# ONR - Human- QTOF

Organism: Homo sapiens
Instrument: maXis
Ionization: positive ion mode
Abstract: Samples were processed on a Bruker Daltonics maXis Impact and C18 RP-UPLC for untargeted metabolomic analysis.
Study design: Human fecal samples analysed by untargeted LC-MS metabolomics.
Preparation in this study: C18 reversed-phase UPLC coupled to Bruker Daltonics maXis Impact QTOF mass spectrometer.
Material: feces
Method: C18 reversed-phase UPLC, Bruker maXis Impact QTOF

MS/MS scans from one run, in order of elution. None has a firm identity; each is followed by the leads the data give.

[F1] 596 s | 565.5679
Large (over 50%) at m/z 282.2794 [C18H36NO+]	310.3114 [C20H40NO+].
Medium (15 to 50%) at m/z 283.2834	299.3076 [C18H39N2O+]	311.3136	327.3367 [C20H43N2O+].
Small (up to 15%) at m/z 85.1003	184.8900	281.2973 [C18H37N2+]	300.3119	309.3272 [C20H41N2+]	328.3398	562.3976	563.3935	565.5645 [C36H73N2O2+ precursor].
Likely N-[2-(hexadecanoylamino)ethyl]octadecanamide, CCCCCCCCCCCCCCCCCC(=O)NCCNC(=O)CCCCCCCCCCCCCCC or a close isomer (C36H72N2O2, [M+H]+). Class: Fatty Acyls. (p = 0.73).
Chance of each structure for C36H72N2O2 [M+H]+: N-[2-(hexadecanoylamino)ethyl]octadecanamide, CCCCCCCCCCCCCCCCCC(=O)NCCNC(=O)CCCCCCCCCCCCCCC (73%); other (27%)

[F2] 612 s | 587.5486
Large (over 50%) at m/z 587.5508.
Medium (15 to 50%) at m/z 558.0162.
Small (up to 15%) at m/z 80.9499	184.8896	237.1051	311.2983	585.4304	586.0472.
Ion formula C36H72N2NaO2+; adduct and structure open. Another ion of the same compound would help confirm this.

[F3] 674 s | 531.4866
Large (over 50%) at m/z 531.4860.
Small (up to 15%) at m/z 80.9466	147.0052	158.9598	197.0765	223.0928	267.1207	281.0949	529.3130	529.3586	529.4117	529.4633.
Ion formula C32H64N2NaO2+; adduct and structure open. Another ion of the same compound would help confirm this.

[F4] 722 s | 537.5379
Large (over 50%) at m/z 282.2798 [C18H36NO+].
Medium (15 to 50%) at m/z 281.2950 [C18H37N2+]	283.2832	299.3054 [C18H39N2O+].
Small (up to 15%) at m/z 284.2879	300.3085	535.3256	537.5353 [C34H69N2O2+ precursor].
Tentatively N-[2-(hexadecanoylamino)ethyl]hexadecanamide, CCCCCCCCCCCCCCCC(=O)NCCNC(=O)CCCCCCCCCCCCCCC or a related isomer (C34H68N2O2, [M+H]+). Class: Fatty Acyls. (p = 0.68).
Chance of each structure for C34H68N2O2 [M+H]+: N-[2-(hexadecanoylamino)ethyl]hexadecanamide, CCCCCCCCCCCCCCCC(=O)NCCNC(=O)CCCCCCCCCCCCCCC (68%); other (32%)

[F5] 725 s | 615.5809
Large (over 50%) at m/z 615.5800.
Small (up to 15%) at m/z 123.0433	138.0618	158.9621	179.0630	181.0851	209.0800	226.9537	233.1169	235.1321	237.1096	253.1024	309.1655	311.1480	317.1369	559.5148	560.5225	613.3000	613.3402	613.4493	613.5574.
Likely inorganic or metal-containing ion. This scan alone may not settle the call. (p = 0.78)

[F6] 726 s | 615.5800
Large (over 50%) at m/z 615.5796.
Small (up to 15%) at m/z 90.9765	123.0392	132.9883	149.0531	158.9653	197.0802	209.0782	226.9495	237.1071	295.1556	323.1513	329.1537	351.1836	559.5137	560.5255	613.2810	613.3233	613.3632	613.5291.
Ion formula C38H76N2NaO2+; adduct and structure open. Another ion of the same compound would help confirm this.

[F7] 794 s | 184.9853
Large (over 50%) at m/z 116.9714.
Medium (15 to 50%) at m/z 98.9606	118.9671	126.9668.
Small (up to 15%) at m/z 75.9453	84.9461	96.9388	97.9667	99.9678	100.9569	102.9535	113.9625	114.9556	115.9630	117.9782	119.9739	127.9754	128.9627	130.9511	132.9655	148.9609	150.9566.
Likely inorganic or metal-containing ion. (p = 0.80)

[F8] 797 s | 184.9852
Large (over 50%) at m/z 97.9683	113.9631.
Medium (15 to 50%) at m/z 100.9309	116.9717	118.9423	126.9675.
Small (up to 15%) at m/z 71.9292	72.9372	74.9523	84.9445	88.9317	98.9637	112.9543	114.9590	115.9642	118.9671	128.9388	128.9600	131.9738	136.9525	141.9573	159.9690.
Likely inorganic or metal-containing ion. (p = 0.80)
